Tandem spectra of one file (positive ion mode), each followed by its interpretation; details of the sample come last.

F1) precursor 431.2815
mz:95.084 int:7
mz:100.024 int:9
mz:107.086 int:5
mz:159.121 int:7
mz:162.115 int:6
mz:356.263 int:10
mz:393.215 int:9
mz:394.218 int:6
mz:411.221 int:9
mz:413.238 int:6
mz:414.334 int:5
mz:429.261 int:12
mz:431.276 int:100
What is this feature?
Composition C24H40NaO5+; not identified further. This scan alone may not settle the call. RT = 4.6 min

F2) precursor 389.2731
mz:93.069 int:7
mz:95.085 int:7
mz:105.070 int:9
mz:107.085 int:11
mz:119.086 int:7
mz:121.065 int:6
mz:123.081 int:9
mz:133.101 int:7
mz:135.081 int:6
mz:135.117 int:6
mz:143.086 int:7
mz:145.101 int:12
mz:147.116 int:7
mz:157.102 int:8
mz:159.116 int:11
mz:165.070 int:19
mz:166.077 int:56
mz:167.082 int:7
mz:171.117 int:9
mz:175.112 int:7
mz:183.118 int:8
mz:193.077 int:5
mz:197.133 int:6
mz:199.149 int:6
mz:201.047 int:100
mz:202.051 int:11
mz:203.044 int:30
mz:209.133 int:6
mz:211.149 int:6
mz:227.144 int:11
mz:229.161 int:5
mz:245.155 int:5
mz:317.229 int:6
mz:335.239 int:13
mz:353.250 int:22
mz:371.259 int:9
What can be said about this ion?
Composition C24H37O4+; not identified further. This scan alone may not settle the call. (p = 0.98). RT = 4.6 min.
Ranked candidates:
  3-Dehydrocholic acid, CC(CCC(=O)O)C1CCC2C3C(O)CC4CC(=O)CCC4(C)C3CC(O)C12C as [M+H-H2O]+ 0.13
  3,12-Diketocholanic acid, CC(CCC(=O)O)C1CCC2C3CCC4CC(=O)CCC4(C)C3CC(=O)C12C as [M+H]+ 0.06
  CC(CCC(=O)O)C1CCC2C3C(O)CC4(O)CC(O)CCC4(C)C3CC(O)C12C as [M+H-2H2O]+ 0.04
  CC(CCC(=O)O)C1CCC2C3C(O)C(O)C4CC(O)CCC4(C)C3CC(O)C12C as [M+H-2H2O]+ 0.04
  1beta-Hydroxycholic acid, CC(CCC(=O)O)C1CCC2C3C(O)CC4CC(O)CC(O)C4(C)C3CC(O)C12C as [M+H-2H2O]+ 0.03
  not listed 0.70
Assigned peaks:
  95.085 C7H11+
  105.070 C8H9+
  107.085 C8H11+
  119.086 C9H11+
  121.065 C8H9O+
  123.081 C8H11O+
  133.101 C10H13+
  135.081 C9H11O+
  135.117 C10H15+
  143.086 C11H11+
  145.101 C11H13+
  147.116 C11H15+
  157.102 C12H13+
  159.116 C12H15+
  165.070 C13H9+
  166.077 C13H10+•
  171.117 C13H15+
  175.112 C12H15O+
  197.133 C15H17+ (loss of C9H20O4)
  199.149 C15H19+ (loss of C9H18O4)
  209.133 C16H17+ (loss of C8H20O4)
  211.149 C16H19+ (loss of C8H18O4)
  227.144 C16H19O+ (loss of C8H18O3)
  245.155 C16H21O2+ (loss of C8H16O2)
  335.239 C24H31O+ (loss of 3 H2O)
  353.250 C24H33O2+ (loss of 2 H2O)
  371.259 C24H35O3+ (loss of H2O)

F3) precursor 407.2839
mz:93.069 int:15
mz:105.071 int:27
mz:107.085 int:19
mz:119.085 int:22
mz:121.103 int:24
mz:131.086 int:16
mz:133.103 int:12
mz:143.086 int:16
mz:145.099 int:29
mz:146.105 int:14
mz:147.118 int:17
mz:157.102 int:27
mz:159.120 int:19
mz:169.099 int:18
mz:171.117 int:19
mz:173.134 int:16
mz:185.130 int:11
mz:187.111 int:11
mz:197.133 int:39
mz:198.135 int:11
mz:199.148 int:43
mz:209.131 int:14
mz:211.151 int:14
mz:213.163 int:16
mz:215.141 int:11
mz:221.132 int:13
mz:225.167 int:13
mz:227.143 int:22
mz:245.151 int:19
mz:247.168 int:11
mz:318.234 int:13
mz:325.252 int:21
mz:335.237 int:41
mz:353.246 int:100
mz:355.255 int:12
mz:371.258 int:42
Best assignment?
Composition C24H39O5+; not identified further. This scan alone may not settle the call. RT = 4.6 min

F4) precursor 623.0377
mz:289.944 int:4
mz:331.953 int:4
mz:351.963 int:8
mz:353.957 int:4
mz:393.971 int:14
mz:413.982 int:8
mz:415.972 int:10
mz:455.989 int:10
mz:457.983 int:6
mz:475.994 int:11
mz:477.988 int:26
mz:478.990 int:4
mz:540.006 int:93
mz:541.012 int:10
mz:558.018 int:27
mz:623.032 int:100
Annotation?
Reads as inorganic or metal-containing ion. This scan alone may not settle the call. (p = 0.78). RT = 4.8 min

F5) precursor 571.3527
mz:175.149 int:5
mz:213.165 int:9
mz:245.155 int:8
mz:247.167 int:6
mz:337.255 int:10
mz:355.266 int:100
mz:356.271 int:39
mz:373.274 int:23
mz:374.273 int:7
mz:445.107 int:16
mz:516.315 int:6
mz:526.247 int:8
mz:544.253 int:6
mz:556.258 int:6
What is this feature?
Composition C30H51O10+; not identified further. RT = 4.8 min

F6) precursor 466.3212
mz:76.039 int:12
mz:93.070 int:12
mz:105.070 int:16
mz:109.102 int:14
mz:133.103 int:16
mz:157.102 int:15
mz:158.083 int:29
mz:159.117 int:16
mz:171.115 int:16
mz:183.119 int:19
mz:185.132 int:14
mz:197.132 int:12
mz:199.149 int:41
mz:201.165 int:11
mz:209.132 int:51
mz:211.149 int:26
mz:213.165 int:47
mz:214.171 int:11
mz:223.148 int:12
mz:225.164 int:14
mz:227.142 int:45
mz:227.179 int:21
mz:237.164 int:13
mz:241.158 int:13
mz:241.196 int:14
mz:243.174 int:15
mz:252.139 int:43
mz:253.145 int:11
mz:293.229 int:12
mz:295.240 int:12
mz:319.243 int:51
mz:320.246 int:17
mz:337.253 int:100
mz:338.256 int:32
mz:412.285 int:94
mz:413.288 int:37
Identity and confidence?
Likely glycocholic acid, CC(CCC(=O)NCC(=O)O)C1CCC2C3C(O)CC4CC(O)CCC4(C)C3CC(O)C12C (C26H43NO6, [M+H]+). Likely class: Steroids and steroid derivatives. (p = 0.88). RT = 4.8 min.
Ranked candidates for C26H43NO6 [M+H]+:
  glycocholic acid, CC(CCC(=O)NCC(=O)O)C1CCC2C3C(O)CC4CC(O)CCC4(C)C3CC(O)C12C 0.88
  not listed 0.12
Assigned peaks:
  76.039 C2H6NO2+
  93.070 C7H9+
  105.070 C8H9+
  109.102 C8H13+
  157.102 C12H13+
  159.117 C12H15+
  185.132 C14H17+
  199.149 C15H19+
  201.165 C15H21+
  209.132 C16H17+
  211.149 C16H19+
  213.165 C16H21+
  223.148 C17H19+
  225.164 C17H21+
  237.164 C18H21+
  241.196 C18H25+
  243.174 C17H23O+
  252.139 C17H18NO+
  319.243 C24H31+ (loss of C2H13NO6)
  337.253 C24H33O+ (loss of C2H11NO5)
  412.285 C26H38NO3+ (loss of 3 H2O)

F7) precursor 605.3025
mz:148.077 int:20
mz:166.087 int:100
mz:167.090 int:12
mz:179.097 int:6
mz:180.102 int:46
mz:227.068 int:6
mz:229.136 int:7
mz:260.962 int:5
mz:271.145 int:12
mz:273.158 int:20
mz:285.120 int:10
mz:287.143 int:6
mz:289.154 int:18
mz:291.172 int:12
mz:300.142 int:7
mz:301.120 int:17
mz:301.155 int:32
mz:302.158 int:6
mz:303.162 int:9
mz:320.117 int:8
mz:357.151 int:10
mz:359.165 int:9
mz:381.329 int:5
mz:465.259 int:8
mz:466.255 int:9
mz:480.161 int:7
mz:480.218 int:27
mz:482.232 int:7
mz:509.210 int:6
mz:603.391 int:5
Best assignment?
C33H41N4O7+; most likely C33H40N4O7 as [M+H]+. No structure assigned. (p = 0.81). RT = 4.8 min.
Assigned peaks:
  148.077 C9H10NO+
  166.087 C9H12NO2+
  180.102 C10H14NO2+
  271.145 C16H19N2O2+
  285.120 C11H17N4O5+
  291.172 C19H21N3+•
  301.120 C16H17N2O4+
  301.155 C17H21N2O3+
  357.151 C24H21O3+
  359.165 C24H23O3+
  466.255 C23H36N3O7+ (loss of C10H5N)
  480.218 C31H30NO4+ (loss of C2H11N3O3)
  509.210 C31H29N2O5+ (loss of C2H12N2O2)

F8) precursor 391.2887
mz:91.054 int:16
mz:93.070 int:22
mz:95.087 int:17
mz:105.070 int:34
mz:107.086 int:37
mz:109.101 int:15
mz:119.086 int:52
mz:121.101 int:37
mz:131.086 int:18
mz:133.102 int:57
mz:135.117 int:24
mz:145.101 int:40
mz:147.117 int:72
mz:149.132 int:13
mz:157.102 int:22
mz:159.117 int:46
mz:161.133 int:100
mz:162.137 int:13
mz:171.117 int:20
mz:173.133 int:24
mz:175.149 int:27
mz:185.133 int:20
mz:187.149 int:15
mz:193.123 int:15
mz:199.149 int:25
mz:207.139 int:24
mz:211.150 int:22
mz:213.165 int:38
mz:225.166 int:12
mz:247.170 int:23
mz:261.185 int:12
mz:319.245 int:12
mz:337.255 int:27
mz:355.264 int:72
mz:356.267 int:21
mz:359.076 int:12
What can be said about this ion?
C24H39O4+; most likely C24H38O4 as [M+H]+. No structure assigned. (p = 0.79). RT = 4.8 min.
Ranked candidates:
  CC(CCC(=O)O)C1CCC2C3CC(=O)C4CC(O)CCC4(C)C3CCC12C as [M+H]+ 0.16
  3beta,7beta-Dihydroxychol-5-en-24-oic Acid, CC(CCC(=O)O)C1CCC2C3C(O)C=C4CC(O)CCC4(C)C3CCC12C as [M+H]+ 0.06
  Muricholic acid, CC(CCC(=O)O)C1CCC2C3C(O)C(O)C4CC(O)CCC4(C)C3CCC12C as [M+H-H2O]+ 0.04
  12alpha-hydroxy-3-oxo-5beta-cholan-24-oate, CC(CCC(=O)O)C1CCC2C3CCC4CC(=O)CCC4(C)C3CC(O)C12C as [M+H]+ 0.04
  not listed 0.70
Assigned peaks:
  91.054 C7H7+
  93.070 C7H9+
  95.087 C7H11+
  105.070 C8H9+
  107.086 C8H11+
  109.101 C8H13+
  119.086 C9H11+
  121.101 C9H13+
  131.086 C10H11+
  133.102 C10H13+
  135.117 C10H15+
  145.101 C11H13+
  147.117 C11H15+
  149.132 C11H17+
  157.102 C12H13+
  159.117 C12H15+
  161.133 C12H17+
  171.117 C13H15+
  173.133 C13H17+
  175.149 C13H19+
  185.133 C14H17+
  187.149 C14H19+
  193.123 C12H17O2+ (loss of C12H22O2)
  199.149 C15H19+ (loss of C9H20O4)
  207.139 C13H19O2+ (loss of C11H20O2)
  213.165 C16H21+ (loss of C8H18O4)
  247.170 C16H23O2+ (loss of C8H16O2)
  261.185 C17H25O2+ (loss of C7H14O2)
  355.264 C24H35O2+ (loss of 2 H2O)

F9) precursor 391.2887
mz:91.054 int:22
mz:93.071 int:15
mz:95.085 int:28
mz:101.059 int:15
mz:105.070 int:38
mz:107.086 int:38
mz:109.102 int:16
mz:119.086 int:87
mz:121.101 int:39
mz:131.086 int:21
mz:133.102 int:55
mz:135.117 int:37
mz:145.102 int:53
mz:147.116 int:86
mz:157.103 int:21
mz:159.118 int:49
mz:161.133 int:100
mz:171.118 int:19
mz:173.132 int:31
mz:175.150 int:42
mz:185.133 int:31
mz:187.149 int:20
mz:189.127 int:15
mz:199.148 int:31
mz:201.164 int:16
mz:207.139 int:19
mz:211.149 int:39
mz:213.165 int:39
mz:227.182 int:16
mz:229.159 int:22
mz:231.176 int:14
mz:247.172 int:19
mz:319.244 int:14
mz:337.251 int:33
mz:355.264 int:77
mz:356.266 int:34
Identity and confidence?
C24H39O4+; most likely C24H38O4 as [M+H]+. No structure assigned. (p = 0.78). RT = 4.8 min.
Ranked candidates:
  CC(CCC(=O)O)C1CCC2C3CC(=O)C4CC(O)CCC4(C)C3CCC12C as [M+H]+ 0.16
  3beta,7beta-Dihydroxychol-5-en-24-oic Acid, CC(CCC(=O)O)C1CCC2C3C(O)C=C4CC(O)CCC4(C)C3CCC12C as [M+H]+ 0.06
  Muricholic acid, CC(CCC(=O)O)C1CCC2C3C(O)C(O)C4CC(O)CCC4(C)C3CCC12C as [M+H-H2O]+ 0.04
  12alpha-hydroxy-3-oxo-5beta-cholan-24-oate, CC(CCC(=O)O)C1CCC2C3CCC4CC(=O)CCC4(C)C3CC(O)C12C as [M+H]+ 0.04
  not listed 0.70
Assigned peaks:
  91.054 C7H7+
  93.071 C7H9+
  95.085 C7H11+
  101.059 C5H9O2+
  105.070 C8H9+
  107.086 C8H11+
  109.102 C8H13+
  119.086 C9H11+
  121.101 C9H13+
  131.086 C10H11+
  133.102 C10H13+
  135.117 C10H15+
  145.102 C11H13+
  147.116 C11H15+
  159.118 C12H15+
  161.133 C12H17+
  171.118 C13H15+
  173.132 C13H17+
  185.133 C14H17+
  187.149 C14H19+
  189.127 C13H17O+
  199.148 C15H19+ (loss of C9H20O4)
  201.164 C15H21+ (loss of C9H18O4)
  207.139 C13H19O2+ (loss of C11H20O2)
  211.149 C16H19+ (loss of C8H20O4)
  213.165 C16H21+ (loss of C8H18O4)
  229.159 C16H21O+ (loss of C8H18O3)
  231.176 C16H23O+ (loss of C8H16O3)
  355.264 C24H35O2+ (loss of 2 H2O)

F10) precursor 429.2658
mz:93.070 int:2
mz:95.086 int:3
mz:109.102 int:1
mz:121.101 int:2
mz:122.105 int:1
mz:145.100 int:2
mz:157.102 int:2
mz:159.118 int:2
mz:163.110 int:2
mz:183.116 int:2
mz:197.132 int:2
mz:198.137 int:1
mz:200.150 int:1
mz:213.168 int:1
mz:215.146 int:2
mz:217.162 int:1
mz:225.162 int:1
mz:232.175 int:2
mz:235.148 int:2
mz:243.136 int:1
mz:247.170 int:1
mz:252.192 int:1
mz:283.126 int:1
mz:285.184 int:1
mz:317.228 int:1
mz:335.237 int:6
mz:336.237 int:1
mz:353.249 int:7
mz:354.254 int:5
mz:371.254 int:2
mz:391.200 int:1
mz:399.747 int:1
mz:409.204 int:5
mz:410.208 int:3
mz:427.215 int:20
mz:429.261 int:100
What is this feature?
Composition C24H38NaO5+; not identified further. RT = 4.9 min

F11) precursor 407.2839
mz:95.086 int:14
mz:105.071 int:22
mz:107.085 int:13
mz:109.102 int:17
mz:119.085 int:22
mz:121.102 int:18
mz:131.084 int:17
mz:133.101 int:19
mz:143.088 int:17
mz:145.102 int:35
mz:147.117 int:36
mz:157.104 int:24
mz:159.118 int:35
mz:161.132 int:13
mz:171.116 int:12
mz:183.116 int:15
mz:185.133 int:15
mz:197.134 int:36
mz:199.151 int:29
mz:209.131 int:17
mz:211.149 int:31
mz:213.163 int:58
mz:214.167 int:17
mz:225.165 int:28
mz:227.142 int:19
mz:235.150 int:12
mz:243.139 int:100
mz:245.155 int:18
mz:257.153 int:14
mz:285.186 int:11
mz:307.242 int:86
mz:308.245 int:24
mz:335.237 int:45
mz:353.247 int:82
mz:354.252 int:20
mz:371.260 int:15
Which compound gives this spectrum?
Composition C24H39O5+; not identified further. May be an in-source fragment. (p = 1.00). RT = 4.9 min.
Assigned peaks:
  95.086 C7H11+
  107.085 C8H11+
  109.102 C8H13+
  119.085 C9H11+
  121.102 C9H13+
  133.101 C10H13+
  145.102 C11H13+
  147.117 C11H15+
  161.132 C12H17+
  183.116 C14H15+
  185.133 C14H17+
  197.134 C15H17+
  211.149 C16H19+ (loss of C8H20O5)
  213.163 C16H21+ (loss of C8H18O5)
  307.242 C23H31+ (loss of CH8O5)
  335.237 C24H31O+ (loss of H8O4)
  353.247 C24H33O2+ (loss of 3 H2O)
  371.260 C24H35O3+ (loss of 2 H2O)

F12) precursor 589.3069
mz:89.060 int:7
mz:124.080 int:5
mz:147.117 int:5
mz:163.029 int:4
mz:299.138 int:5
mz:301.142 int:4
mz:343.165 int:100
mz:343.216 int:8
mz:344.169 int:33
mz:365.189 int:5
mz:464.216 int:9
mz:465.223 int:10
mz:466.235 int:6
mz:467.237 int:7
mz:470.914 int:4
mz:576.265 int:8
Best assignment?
Ion formula probably C33H41N4O6+. (p = 0.64). RT = 5.0 min.
Ranked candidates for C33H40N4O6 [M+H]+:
  C=CC1=C(C)C(CC2=NC(=Cc3[nH]c(CC4NC(=O)C(C)=C4CC)c(C)c3CCC(=O)O)C(CCC(=O)O)=C2C)NC1=O 0.50
  not listed 0.50
Assigned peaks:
  147.117 C11H15+
  343.165 C19H23N2O4+
  466.235 C26H32N3O5+ (loss of C7H9NO)

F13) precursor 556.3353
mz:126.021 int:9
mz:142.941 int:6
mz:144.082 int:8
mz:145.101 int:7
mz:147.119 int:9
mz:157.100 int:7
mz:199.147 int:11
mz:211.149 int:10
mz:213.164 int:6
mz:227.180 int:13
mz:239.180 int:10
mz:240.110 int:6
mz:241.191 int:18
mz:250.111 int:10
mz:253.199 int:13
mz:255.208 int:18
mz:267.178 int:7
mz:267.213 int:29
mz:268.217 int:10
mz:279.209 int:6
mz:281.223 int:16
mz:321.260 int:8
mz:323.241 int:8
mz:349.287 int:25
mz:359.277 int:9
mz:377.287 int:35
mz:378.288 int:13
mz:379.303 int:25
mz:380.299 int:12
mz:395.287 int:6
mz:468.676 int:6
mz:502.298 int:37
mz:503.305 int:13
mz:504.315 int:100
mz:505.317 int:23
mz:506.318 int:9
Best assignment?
Composition C29H50NO7S+; not identified further. RT = 5.0 min

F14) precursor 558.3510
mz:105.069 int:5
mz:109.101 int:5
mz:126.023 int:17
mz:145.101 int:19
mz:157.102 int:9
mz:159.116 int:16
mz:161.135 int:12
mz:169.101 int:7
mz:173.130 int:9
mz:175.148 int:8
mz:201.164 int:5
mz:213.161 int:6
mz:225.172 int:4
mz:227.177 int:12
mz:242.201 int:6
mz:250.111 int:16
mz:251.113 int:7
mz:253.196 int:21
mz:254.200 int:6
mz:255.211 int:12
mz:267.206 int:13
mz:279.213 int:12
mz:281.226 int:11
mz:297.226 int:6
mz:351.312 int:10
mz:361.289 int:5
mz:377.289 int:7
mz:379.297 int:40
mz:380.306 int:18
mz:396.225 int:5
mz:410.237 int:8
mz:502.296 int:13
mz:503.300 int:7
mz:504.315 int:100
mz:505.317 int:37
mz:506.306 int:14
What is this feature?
[M+H]+ of C29H51NO7S; a weak lead is CC(CCCC(C)C1CCC2C3C(O)CC4CC(O)CCC4(C)C3CC(O)C12C)C(=O)NCCS(=O)(=O)O or something close to it. This scan alone may not settle the call. (p = 0.51). RT = 5.0 min.
Ranked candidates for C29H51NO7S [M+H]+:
  CC(CCCC(C)C1CCC2C3C(O)CC4CC(O)CCC4(C)C3CC(O)C12C)C(=O)NCCS(=O)(=O)O 0.24
  CC(CCCC(C)C1C(O)CC2C3C(O)CC4CC(O)CCC4(C)C3CCC21C)C(=O)NCCS(=O)(=O)O (in silico) 0.05
  CC(CCCC(C)C1CCC2C3C(O)CC4CC(O)CC(O)C4(C)C3CCC12C)C(=O)NCCS(=O)(=O)O 0.05
  not listed 0.66
Assigned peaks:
  109.101 C8H13+
  145.101 C11H13+
  157.102 C12H13+
  159.116 C12H15+
  161.135 C9H21S+
  169.101 C13H13+
  175.148 C13H19+
  201.164 C15H21+
  250.111 C10H20NO4S+
  253.196 C19H25+
  255.211 C19H27+
  281.226 C21H29+
  297.226 C18H33OS+
  361.289 C27H37+ (loss of C2H15NO7S)
  377.289 C24H41OS+ (loss of C5H11NO6)
  410.237 C22H36NO4S+ (loss of C7H16O3)
  502.296 C26H46O7S+•
  504.315 C29H46NO4S+ (loss of 3 H2O)
  506.306 C29H46O5S+•

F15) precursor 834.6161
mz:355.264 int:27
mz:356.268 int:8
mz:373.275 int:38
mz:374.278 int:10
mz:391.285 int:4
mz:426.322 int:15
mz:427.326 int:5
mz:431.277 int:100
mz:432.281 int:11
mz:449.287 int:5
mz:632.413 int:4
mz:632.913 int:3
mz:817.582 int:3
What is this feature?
Composition C48H84NO10+; not identified further. RT = 5.2 min

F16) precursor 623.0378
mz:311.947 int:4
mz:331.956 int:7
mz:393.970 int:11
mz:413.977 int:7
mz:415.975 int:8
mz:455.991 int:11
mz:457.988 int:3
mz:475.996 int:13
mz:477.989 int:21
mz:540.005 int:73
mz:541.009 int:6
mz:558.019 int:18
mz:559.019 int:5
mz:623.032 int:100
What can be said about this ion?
Reads as inorganic or metal-containing ion. (p = 0.80). RT = 5.3 min

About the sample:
Species: Homo sapiens
Instrument: maXis
Preparation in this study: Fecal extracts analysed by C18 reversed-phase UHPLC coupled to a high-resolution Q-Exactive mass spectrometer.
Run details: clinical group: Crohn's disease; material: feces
Project: IBD Severity Part 2 Human Samples
